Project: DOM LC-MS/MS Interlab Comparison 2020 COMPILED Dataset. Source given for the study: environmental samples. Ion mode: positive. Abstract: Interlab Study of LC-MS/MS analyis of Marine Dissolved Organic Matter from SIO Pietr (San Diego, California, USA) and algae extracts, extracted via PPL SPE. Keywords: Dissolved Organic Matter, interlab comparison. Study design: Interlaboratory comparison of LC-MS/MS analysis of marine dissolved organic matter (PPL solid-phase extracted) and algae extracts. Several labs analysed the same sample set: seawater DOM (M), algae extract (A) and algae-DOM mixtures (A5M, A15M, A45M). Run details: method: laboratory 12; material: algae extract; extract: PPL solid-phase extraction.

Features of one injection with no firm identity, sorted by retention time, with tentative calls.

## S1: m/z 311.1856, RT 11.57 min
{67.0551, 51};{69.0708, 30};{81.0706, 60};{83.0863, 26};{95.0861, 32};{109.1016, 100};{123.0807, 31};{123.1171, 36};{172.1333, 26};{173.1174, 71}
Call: Best ion formula, uncertain: C17H27O5+.
Annotated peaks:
- 67.0551 C5H7+
- 69.0708 C5H9+
- 81.0706 C6H9+
- 83.0863 C6H11+
- 95.0861 C7H11+
- 109.1016 C8H13+
- 173.1174 C9H17O3+

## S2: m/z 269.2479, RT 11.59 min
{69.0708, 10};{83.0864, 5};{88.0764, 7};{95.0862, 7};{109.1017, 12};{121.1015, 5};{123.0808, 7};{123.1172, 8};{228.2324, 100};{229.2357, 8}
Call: The ion is C17H33O2+. Some main peaks are unassigned, so the spectrum may be mixed.

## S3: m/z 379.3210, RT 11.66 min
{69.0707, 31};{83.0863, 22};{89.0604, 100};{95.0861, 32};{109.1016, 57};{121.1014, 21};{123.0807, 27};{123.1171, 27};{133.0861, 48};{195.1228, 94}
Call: Fragments with one fitting formula: 109.1016 C8H13+, 95.0861 C7H11+, 89.0604 C4H9O2+, 83.0863 C6H11+, 69.0707 C5H9+. Commonly read as 89.0604 (polyethylene glycol unit), though other structures fit. Formula: undetermined. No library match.

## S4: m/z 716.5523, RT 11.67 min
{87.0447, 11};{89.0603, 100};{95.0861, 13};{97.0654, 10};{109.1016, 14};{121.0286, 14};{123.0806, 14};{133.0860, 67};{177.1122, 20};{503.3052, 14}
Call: Likely formula C36H74O12 ([M+NH4]+, ion C36H78NO12+).
Possible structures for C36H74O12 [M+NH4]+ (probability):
- CCCCCCCCCCCCCCOCCOCCOCCOCCOCCOCCOCCOCCOCCOCCOCCO (20%)
- none of these (80%)
Annotated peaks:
- 87.0447 C4H7O2+
- 89.0603 C4H9O2+
- 95.0861 C7H11+
- 97.0654 C6H9O+
- 109.1016 C8H13+
- 121.0286 C7H5O2+
- 177.1122 C8H17O4+
- 503.3052 C22H47O12+

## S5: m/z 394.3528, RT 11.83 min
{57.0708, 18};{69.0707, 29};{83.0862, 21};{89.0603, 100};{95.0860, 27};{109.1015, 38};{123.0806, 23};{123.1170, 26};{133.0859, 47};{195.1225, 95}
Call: Likely formula C21H44O5 ([M+NH4]+, ion C21H48NO5+). Likely class: Organooxygen compounds. A better scan would help confirm this.
Possible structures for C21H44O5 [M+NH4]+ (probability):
- 2-[2-[2-(2-tridecoxyethoxy)ethoxy]ethoxy]ethanol, CCCCCCCCCCCCCOCCOCCOCCOCCO (12%)
- 2-[2-[2-(2-tridecan-7-yloxyethoxy)ethoxy]ethoxy]ethanol, CCCCCCC(CCCCCC)OCCOCCOCCOCCO (6%)
- CCCCCCCCCCCC(C)OCCOCCOCCOCCO (in silico) (4%)
- none of these (78%)
Annotated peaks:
- 57.0708 C4H9+
- 69.0707 C5H9+
- 83.0862 C6H11+
- 95.0860 C7H11+
- 109.1015 C8H13+
- 195.1225 C8H19O5+

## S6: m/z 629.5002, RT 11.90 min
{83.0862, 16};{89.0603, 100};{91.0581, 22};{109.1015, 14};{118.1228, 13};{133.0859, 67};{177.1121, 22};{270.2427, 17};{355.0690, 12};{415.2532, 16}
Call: Best ion formula, uncertain: C32H70NO10+. The selected precursor is its M+1 isotope peak.

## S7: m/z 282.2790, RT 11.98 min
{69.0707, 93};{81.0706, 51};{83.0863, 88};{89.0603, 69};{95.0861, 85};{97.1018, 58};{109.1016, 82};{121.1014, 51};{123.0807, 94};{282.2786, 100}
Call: A weak lead: FA 18:1 amide, C18H35NO, [M+H]+.
Annotated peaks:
- 69.0707 C5H9+
- 81.0706 C6H9+
- 83.0863 C6H11+
- 95.0861 C7H11+
- 97.1018 C7H13+
- 109.1016 C8H13+
- 282.2786 C18H36NO+ precursor

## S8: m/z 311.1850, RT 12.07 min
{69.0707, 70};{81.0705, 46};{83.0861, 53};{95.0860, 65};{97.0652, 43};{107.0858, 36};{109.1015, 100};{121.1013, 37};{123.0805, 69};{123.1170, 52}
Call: Candidate ion formulas, none certain: C17H27O5+ (100% of fragment height). Under C17H27O5+: peaks explained: 109.1015 C8H13+, 107.0858 C8H11+, 97.0652 C6H9O+, 95.0860 C7H11+, 83.0861 C6H11+, 81.0705 C6H9+, 69.0707 C5H9+. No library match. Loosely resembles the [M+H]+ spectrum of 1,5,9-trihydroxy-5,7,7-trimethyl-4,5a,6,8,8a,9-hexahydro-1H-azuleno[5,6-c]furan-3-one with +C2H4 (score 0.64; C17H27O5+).

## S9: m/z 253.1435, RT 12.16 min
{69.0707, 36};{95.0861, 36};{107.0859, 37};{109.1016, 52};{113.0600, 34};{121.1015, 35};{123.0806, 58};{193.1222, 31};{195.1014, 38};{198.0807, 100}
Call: Likely formula C14H20O4 ([M+H]+, ion C14H21O4+).
Possible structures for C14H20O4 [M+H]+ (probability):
- CC1=COC2OC3(C)CCC4CCCC1C42OO3 (11%)
- Talaperoxide d, CC1(C)CCC(=O)C2(C)OOC3CC12CCC3=O (3%)
- none of these (86%)
Annotated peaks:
- 69.0707 C5H9+
- 95.0861 C7H11+
- 107.0859 C8H11+
- 109.1016 C8H13+
- 113.0600 C6H9O2+
- 193.1222 C12H17O2+ loss of C2H4O2
- 195.1014 C11H15O3+ loss of C3H6O

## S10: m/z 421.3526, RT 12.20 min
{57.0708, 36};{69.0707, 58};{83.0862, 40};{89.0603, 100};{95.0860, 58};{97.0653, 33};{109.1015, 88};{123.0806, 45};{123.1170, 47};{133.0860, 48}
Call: Best ion formula, uncertain: C23H49O6+. Another ion of the same compound would help confirm this.
Annotated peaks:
- 57.0708 C4H9+
- 69.0707 C5H9+
- 83.0862 C6H11+
- 95.0860 C7H11+
- 97.0653 C6H9O+
- 109.1015 C8H13+

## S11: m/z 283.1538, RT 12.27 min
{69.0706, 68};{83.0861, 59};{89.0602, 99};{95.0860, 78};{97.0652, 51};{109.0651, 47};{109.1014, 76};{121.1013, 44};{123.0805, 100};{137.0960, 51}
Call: Likely formula C15H22O5 ([M+H]+, ion C15H23O5+).
Annotated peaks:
- 69.0706 C5H9+
- 83.0861 C6H11+
- 89.0602 C4H9O2+
- 95.0860 C7H11+
- 97.0652 C6H9O+
- 109.0651 C7H9O+
- 109.1014 C8H13+

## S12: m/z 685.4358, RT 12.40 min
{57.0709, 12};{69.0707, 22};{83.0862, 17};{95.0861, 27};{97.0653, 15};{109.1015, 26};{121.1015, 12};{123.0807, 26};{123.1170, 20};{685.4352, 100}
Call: [M+Na]+ of C42H63O4P, probably Tris(2,4-di-tert-butylphenyl)phosphate, CC(C)(C)c1ccc(OP(=O)(Oc2ccc(C(C)(C)C)cc2C(C)(C)C)Oc2ccc(C(C)(C)C)cc2C(C)(C)C)c(C(C)(C)C)c1. Likely class: Organic phosphoric acids and derivatives. Another ion of the same compound would help confirm this.
Annotated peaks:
- 57.0709 C4H9+
- 69.0707 C5H9+
- 83.0862 C6H11+
- 95.0861 C7H11+
- 97.0653 C6H9O+
- 109.1015 C8H13+
- 685.4352 C42H63NaO4P+ precursor

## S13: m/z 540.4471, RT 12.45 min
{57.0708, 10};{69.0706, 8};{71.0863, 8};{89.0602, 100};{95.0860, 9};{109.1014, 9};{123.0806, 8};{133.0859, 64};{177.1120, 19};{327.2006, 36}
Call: [M+NH4]+ of C28H58O8; a weak lead is CCCCCCCCCCCCCCOCCOCCOCCOCCOCCOCCOCCO or something close to it. Likely class: Organooxygen compounds.
Possible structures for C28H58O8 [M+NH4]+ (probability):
- CCCCCCCCCCCCCCOCCOCCOCCOCCOCCOCCOCCO (57%)
- none of these (43%)
Annotated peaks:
- 57.0708 C4H9+
- 69.0706 C5H9+
- 71.0863 C5H11+
- 95.0860 C7H11+
- 109.1014 C8H13+
- 327.2006 C14H31O8+

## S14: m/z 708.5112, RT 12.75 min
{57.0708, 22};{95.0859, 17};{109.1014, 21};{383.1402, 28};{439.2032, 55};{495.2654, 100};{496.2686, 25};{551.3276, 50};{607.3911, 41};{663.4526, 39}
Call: Precursor loses C2H7N to 663.4526. Fragments with one fitting formula: 109.1014 C8H13+, 95.0859 C7H11+, 57.0708 C4H9+. Formula: undetermined. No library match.

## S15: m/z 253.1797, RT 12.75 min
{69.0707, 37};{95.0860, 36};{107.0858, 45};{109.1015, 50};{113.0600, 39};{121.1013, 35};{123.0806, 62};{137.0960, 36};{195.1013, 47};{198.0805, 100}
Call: The ion is C15H25O3+.
Annotated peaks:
- 69.0707 C5H9+
- 95.0860 C7H11+
- 107.0858 C8H11+
- 109.1015 C8H13+
- 113.0600 C6H9O2+
- 195.1013 C11H15O3+ loss of C4H10

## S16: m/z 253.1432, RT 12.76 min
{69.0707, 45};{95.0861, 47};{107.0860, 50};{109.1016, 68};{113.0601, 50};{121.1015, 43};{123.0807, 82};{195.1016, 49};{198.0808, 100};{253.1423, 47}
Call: The ion is C14H21O4+.
Annotated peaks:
- 69.0707 C5H9+
- 95.0861 C7H11+
- 107.0860 C8H11+
- 109.1016 C8H13+
- 113.0601 C6H9O2+
- 195.1016 C11H15O3+ loss of C3H6O
- 253.1423 C14H21O4+ precursor

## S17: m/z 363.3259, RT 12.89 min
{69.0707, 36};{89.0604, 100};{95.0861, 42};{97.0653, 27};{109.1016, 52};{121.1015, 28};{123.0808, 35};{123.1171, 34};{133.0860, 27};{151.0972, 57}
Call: Fragments with one fitting formula: 109.1016 C8H13+, 95.0861 C7H11+, 89.0604 C4H9O2+, 69.0707 C5H9+. Commonly read as 89.0604 (polyethylene glycol unit), though other structures fit. Formula: undetermined. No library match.

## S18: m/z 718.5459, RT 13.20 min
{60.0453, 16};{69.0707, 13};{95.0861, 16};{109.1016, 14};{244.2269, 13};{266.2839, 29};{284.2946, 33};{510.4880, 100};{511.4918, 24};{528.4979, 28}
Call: Likely formula C39H75NO10 ([M+H]+, ion C39H76NO10+). Likely class: Sphingolipids.
Possible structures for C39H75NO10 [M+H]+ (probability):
- CCCCCCCCCCCCCCCC(O)C(COC1OC(C(=O)OC)C(O)C(O)C1O)NC(=O)C(O)CCCCCCCCCCCC (16%)
- none of these (84%)
Annotated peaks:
- 60.0453 C2H6NO+
- 69.0707 C5H9+
- 95.0861 C7H11+
- 109.1016 C8H13+
- 244.2269 C14H30NO2+
- 266.2839 C18H36N+
- 284.2946 C18H38NO+
- 510.4880 C32H64NO3+
- 528.4979 C32H66NO4+

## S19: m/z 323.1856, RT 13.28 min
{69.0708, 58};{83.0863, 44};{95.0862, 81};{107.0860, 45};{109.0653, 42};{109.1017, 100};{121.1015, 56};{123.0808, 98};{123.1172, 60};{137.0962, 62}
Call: Best ion formula, uncertain: C18H27O5+. Another ion of the same compound would help confirm this.
Annotated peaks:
- 69.0708 C5H9+
- 83.0863 C6H11+
- 95.0862 C7H11+
- 107.0860 C8H11+
- 109.0653 C7H9O+
- 109.1017 C8H13+

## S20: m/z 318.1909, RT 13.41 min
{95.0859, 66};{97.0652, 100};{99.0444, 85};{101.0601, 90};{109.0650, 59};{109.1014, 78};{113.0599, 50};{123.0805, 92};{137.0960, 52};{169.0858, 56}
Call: Likely formula C15H24O6 ([M+NH4]+, ion C15H28NO6+).
Annotated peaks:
- 95.0859 C7H11+
- 97.0652 C6H9O+
- 99.0444 C5H7O2+
- 101.0601 C5H9O2+
- 109.0650 C7H9O+
- 109.1014 C8H13+
- 113.0599 C6H9O2+
- 169.0858 C9H13O3+

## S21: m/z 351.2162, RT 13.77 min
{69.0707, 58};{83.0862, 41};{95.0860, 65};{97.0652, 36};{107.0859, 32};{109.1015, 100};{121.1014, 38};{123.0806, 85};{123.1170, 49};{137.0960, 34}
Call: Candidate ion formulas, none certain: C20H31O5+ (96% of fragment height). Top candidate: [M+H]+ of C20H30O5. Under C20H31O5+: fragment formulas: 109.1015 C8H13+, 107.0859 C8H11+, 97.0652 C6H9O+, 95.0860 C7H11+, 83.0862 C6H11+, 69.0707 C5H9+. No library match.

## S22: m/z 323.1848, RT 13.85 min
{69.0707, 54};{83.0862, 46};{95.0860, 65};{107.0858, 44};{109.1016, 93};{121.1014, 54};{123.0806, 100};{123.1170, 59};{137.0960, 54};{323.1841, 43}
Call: Best ion formula, uncertain: C18H27O5+. Another ion of the same compound would help confirm this.
Annotated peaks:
- 69.0707 C5H9+
- 83.0862 C6H11+
- 95.0860 C7H11+
- 107.0858 C8H11+
- 109.1016 C8H13+
- 323.1841 C18H27O5+ precursor

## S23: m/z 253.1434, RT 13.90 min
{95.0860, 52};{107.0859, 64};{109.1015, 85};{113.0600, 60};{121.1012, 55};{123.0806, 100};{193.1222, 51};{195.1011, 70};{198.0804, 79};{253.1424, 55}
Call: Precursor loses C2H4O2 to 193.1222, C6H10O4 to 107.0859. Fragments with one fitting formula: 109.1015 C8H13+, 107.0859 C8H11+, 95.0860 C7H11+. Formula: undetermined. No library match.

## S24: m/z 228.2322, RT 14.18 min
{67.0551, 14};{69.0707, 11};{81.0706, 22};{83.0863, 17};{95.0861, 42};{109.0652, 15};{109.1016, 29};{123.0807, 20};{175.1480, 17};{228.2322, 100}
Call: Best ion formula, uncertain: C14H30NO+.
Possible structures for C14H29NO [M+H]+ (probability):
- Tetradecanamide, CCCCCCCCCCCCCC(N)=O (25%)
- none of these (75%)
Annotated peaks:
- 67.0551 C5H7+
- 69.0707 C5H9+
- 81.0706 C6H9+
- 83.0863 C6H11+
- 95.0861 C7H11+
- 109.1016 C8H13+
- 228.2322 C14H30NO+ precursor

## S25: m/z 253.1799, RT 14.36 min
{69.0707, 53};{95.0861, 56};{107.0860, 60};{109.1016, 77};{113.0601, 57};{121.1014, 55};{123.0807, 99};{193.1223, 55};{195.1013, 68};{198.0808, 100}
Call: The ion is C15H25O3+.
Annotated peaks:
- 69.0707 C5H9+
- 95.0861 C7H11+
- 107.0860 C8H11+
- 109.1016 C8H13+
- 113.0601 C6H9O2+
- 193.1223 C12H17O2+ loss of C3H8O
- 195.1013 C11H15O3+ loss of C4H10

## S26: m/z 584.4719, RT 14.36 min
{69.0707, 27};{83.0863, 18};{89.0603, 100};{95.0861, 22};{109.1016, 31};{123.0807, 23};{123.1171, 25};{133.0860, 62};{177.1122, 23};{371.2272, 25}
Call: Fragments with one fitting formula: 109.1016 C8H13+, 95.0861 C7H11+, 89.0603 C4H9O2+, 83.0863 C6H11+, 69.0707 C5H9+. Commonly read as 89.0603 (polyethylene glycol unit), though other structures fit. Formula: undetermined. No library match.

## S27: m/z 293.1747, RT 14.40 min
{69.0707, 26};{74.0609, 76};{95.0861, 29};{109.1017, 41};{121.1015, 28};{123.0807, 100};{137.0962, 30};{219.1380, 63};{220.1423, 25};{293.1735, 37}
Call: Likely formula C17H24O4 ([M+H]+, ion C17H25O4+).
Annotated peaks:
- 69.0707 C5H9+
- 95.0861 C7H11+
- 109.1017 C8H13+
- 219.1380 C14H19O2+ loss of C3H6O2
- 293.1735 C17H25O4+ precursor

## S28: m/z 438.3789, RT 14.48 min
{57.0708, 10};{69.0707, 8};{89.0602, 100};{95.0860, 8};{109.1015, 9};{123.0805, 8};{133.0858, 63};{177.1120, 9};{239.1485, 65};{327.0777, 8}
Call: Likely formula C23H48O6 ([M+NH4]+, ion C23H52NO6+). Likely class: Organooxygen compounds.
Possible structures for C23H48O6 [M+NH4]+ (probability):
- 2-[2-[2-[2-(2-tridecoxyethoxy)ethoxy]ethoxy]ethoxy]ethanol, CCCCCCCCCCCCCOCCOCCOCCOCCOCCO (13%)
- CCCCCCCCCCCC(C)OCCOCCOCCOCCOCCO (in silico) (8%)
- CCCCCCCC(CCCCC)OCCOCCOCCOCCOCCO (3%)
- none of these (76%)
Annotated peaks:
- 57.0708 C4H9+
- 69.0707 C5H9+
- 95.0860 C7H11+
- 109.1015 C8H13+
- 239.1485 C10H23O6+

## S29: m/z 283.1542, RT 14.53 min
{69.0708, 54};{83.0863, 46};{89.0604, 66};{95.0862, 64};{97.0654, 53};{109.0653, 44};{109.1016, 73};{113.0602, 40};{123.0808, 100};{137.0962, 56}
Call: Likely formula C15H22O5 ([M+H]+, ion C15H23O5+).
Annotated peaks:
- 69.0708 C5H9+
- 83.0863 C6H11+
- 89.0604 C4H9O2+
- 95.0862 C7H11+
- 97.0654 C6H9O+
- 109.0653 C7H9O+
- 109.1016 C8H13+
- 113.0602 C6H9O2+

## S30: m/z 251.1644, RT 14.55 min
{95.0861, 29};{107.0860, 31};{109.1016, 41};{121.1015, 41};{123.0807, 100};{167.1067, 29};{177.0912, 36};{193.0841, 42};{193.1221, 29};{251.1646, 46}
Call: Likely formula C15H22O3 ([M+H]+, ion C15H23O3+).
Annotated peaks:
- 95.0861 C7H11+
- 107.0860 C8H11+
- 109.1016 C8H13+
- 167.1067 C10H15O2+ loss of C5H8O
- 177.0912 C11H13O2+ loss of C4H10O
- 193.1221 C12H17O2+ loss of C3H6O
- 251.1646 C15H23O3+ precursor

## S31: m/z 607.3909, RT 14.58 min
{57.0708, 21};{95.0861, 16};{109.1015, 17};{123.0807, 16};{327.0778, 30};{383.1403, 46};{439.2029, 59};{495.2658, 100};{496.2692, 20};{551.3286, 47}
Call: Likely formula C38H55O4P ([M+H]+, ion C38H56O4P+). Likely class: Organic phosphoric acids and derivatives. A better scan would help confirm this.
Possible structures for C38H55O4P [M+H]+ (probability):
- CC(C)(C)c1ccc(OP(=O)(Oc2ccc(C(C)(C)C)cc2C(C)(C)C)Oc2ccc(C(C)(C)C)cc2C(C)(C)C)cc1 (in silico) (14%)
- none of these (86%)
Annotated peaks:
- 57.0708 C4H9+
- 95.0861 C7H11+
- 109.1015 C8H13+
- 327.0778 C18H16O4P+
- 383.1403 C22H24O4P+
- 439.2029 C26H32O4P+
- 495.2658 C30H40O4P+
- 551.3286 C34H48O4P+ loss of C4H8

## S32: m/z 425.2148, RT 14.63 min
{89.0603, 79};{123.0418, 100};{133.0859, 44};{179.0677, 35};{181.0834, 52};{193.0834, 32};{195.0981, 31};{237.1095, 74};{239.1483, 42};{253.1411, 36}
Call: Fragments with one fitting formula: 89.0603 C4H9O2+. Commonly read as 89.0603 (polyethylene glycol unit), though other structures fit. Formula: undetermined. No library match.

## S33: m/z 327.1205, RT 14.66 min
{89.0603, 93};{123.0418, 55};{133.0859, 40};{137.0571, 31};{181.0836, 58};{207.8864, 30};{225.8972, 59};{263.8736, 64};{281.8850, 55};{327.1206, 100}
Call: Fragments with one fitting formula: 89.0603 C4H9O2+. Commonly read as 89.0603 (polyethylene glycol unit), though other structures fit. Formula: undetermined. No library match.

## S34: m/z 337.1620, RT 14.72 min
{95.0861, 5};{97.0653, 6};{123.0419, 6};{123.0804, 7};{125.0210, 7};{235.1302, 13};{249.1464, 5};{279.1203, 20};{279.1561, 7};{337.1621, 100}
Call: Best ion formula, uncertain: C16H26NaO6+.
Annotated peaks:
- 95.0861 C7H11+
- 97.0653 C6H9O+
- 123.0419 C5H8NaO2+
- 125.0210 C4H6NaO3+
- 235.1302 C12H20NaO3+
- 249.1464 C13H22NaO3+ loss of C3H4O3
- 279.1203 C13H20NaO5+ loss of C3H6O
- 279.1561 C14H24NaO4+ loss of C2H2O2
- 337.1621 C16H26NaO6+ precursor
